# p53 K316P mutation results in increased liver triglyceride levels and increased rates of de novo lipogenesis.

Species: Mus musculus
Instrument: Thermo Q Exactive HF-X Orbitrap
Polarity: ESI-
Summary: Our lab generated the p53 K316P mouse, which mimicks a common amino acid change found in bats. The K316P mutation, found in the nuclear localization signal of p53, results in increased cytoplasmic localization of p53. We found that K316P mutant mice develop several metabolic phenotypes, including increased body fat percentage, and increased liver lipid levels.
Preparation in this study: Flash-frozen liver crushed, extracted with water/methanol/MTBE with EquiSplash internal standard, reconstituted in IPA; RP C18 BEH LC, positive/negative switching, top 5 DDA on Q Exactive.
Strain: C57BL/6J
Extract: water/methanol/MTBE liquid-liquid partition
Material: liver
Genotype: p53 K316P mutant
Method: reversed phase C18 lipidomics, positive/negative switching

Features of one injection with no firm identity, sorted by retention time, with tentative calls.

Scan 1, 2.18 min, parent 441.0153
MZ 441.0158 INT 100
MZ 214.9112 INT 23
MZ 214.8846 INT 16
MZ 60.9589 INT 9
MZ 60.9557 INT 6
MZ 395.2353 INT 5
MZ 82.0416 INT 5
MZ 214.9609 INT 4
Reads as inorganic or metal-containing ion.

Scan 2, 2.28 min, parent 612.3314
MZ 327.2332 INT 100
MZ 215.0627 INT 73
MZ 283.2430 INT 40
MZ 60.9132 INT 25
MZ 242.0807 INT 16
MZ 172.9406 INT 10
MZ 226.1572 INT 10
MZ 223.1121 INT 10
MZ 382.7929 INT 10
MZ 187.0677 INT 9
Tentatively the lipid LPC 22:6 (C30H50NO7P, [M+HCOO]-).
Peaks: 223.1121: C9H20O4P- | 242.0807: C7H17NO6P- | 283.2430: C21H31- | 327.2332: C22H31O2-

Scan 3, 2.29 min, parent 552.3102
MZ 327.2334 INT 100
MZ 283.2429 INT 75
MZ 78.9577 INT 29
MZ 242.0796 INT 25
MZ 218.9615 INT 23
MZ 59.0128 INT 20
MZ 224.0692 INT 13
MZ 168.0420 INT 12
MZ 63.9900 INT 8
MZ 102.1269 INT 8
C29H47NO7P-; most likely C29H48NO7P as [M-H]-. No structure assigned.
